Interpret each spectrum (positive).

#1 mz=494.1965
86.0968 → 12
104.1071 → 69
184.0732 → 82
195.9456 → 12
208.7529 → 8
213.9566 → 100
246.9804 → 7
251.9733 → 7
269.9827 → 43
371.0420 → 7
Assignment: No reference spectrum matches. Formula: undetermined. Fragments with one fitting formula: 104.1071 C5H14NO+, 86.0968 C5H12N+. Possible markers: 104.1071 (choline). It comes off at 5.8 min.

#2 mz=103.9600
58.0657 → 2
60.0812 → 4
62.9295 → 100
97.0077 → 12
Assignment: Likely inorganic or metal-containing ion. It comes off at 5.9 min.

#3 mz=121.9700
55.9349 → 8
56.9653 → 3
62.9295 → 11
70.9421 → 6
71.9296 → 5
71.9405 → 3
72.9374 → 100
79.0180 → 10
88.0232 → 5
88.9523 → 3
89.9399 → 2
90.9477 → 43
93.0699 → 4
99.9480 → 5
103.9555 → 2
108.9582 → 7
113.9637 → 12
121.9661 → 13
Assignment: Likely inorganic or metal-containing ion. It comes off at 6.3 min.

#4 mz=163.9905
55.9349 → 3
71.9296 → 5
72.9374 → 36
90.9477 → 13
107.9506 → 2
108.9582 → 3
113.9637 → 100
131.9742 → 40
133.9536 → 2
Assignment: Likely inorganic or metal-containing ion. It comes off at 6.4 min.

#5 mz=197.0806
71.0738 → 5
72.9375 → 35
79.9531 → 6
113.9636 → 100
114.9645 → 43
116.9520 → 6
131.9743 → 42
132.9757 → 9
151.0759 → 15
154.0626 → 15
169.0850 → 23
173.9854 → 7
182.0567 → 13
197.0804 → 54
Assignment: Likely formula C10H12O4 ([M+H]+, ion C10H13O4+). Much of the strong signal is not assigned to this ion. It comes off at 6.7 min.

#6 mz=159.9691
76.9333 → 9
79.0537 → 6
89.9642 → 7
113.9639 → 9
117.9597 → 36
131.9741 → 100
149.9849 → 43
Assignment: Likely inorganic or metal-containing ion. It comes off at 6.8 min.

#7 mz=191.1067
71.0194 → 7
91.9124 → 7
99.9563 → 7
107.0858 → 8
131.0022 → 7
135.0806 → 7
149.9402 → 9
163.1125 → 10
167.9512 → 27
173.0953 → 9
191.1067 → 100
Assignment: Ion formula probably C12H15O2+. It comes off at 6.8 min.

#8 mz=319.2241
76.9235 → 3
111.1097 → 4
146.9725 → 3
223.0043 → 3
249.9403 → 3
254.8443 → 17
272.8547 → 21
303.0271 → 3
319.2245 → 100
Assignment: Ion formula C18H32NaO3+; adduct and structure open. Another ion of the same compound would help confirm this. It comes off at 6.8 min.

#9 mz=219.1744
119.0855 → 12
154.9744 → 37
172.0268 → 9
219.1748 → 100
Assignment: Ion formula probably C15H23O+. It comes off at 6.9 min.

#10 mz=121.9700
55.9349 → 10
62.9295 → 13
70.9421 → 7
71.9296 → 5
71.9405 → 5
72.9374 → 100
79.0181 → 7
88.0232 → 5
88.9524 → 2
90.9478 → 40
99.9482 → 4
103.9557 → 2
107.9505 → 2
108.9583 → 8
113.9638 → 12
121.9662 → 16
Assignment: Likely inorganic or metal-containing ion. It comes off at 6.9 min.

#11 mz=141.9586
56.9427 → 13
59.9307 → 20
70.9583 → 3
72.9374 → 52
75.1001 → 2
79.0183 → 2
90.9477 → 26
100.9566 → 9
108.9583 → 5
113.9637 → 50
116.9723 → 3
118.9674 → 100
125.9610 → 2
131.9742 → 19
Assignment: Likely inorganic or metal-containing ion. It comes off at 6.9 min.

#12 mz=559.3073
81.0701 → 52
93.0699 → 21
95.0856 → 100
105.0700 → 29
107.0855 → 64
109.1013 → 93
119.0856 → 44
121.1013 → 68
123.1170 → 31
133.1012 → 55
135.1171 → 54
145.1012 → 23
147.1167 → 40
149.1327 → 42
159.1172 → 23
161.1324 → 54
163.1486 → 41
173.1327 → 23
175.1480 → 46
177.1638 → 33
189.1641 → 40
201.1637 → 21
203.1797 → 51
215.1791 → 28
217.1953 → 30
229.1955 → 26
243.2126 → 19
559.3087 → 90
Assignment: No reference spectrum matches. Candidate ion formulas, none certain: C23H47N2O13+, score 0.27. Fragments with one fitting formula: 121.1013 C9H13+, 109.1013 C8H13+, 95.0856 C7H11+. It comes off at 7.1 min.

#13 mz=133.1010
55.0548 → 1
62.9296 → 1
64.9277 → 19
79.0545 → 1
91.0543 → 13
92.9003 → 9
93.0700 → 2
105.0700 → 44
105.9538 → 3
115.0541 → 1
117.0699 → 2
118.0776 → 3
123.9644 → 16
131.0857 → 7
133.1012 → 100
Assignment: Likely formula C10H14O ([M+H-H2O]+, ion C10H13+). This scan alone may not settle the call. It comes off at 7.1 min.

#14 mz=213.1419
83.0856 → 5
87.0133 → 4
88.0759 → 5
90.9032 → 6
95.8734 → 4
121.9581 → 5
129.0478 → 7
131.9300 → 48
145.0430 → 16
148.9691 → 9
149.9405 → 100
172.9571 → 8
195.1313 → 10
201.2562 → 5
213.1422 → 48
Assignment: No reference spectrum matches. Formula: undetermined. Losses from the precursor: H2O to 195.1313. Fragments with one fitting formula: 83.0856 C6H11+. It comes off at 7.5 min.

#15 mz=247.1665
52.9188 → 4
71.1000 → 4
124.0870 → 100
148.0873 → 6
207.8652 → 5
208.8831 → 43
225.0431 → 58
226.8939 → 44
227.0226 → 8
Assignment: Ion formula probably C12H19N6+. Another ion of the same compound would help confirm this. Much of the strong signal is not assigned to this ion. It comes off at 7.6 min.

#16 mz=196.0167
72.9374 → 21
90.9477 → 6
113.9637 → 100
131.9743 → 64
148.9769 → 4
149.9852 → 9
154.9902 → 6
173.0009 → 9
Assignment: Likely inorganic or metal-containing ion. It comes off at 7.7 min.

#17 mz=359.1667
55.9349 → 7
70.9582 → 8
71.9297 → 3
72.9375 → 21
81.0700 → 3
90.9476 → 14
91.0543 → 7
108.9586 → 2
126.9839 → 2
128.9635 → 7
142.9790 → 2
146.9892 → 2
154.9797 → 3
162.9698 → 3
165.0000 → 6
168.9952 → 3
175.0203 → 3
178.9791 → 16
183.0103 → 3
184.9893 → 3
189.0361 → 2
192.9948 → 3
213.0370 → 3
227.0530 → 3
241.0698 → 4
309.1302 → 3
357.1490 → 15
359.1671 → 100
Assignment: Probably not a sample metabolite as such: iron adduct ion, FeC17H34NOCl+. It comes off at 7.8 min.

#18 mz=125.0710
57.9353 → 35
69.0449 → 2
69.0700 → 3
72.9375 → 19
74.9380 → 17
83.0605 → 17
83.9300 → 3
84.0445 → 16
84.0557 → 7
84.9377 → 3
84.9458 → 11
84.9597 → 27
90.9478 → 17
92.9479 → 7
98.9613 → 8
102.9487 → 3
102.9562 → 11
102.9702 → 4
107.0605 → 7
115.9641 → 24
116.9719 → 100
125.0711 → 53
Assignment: Ion formula probably C6H9N2O+. It comes off at 7.9 min.

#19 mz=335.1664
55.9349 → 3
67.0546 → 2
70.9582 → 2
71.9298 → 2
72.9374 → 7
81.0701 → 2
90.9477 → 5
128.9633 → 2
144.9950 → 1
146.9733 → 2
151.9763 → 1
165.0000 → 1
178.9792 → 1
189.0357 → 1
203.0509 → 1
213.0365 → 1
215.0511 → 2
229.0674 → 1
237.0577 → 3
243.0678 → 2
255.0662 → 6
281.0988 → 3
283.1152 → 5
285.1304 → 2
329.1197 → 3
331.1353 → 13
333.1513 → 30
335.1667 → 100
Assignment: Probably not a sample metabolite as such: iron adduct ion, FeC18H31O2+. It comes off at 7.9 min.

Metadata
Organism: Mus musculus
MS platform: Q Exactive
Preparation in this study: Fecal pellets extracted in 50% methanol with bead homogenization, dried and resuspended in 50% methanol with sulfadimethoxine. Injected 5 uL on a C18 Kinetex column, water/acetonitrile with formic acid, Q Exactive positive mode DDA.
This injection: time: day -1; social defeat: SHC; strain: C57BL/6N; setting: normal light:dark cycle; latitude and longitude as deposited: 40.10 N, 107.25 W; treatment: vehicle (borate-buffered saline); method: C18 reverse phase, positive mode, Q Exactive; material: feces
Project: ONR Primary - Stool
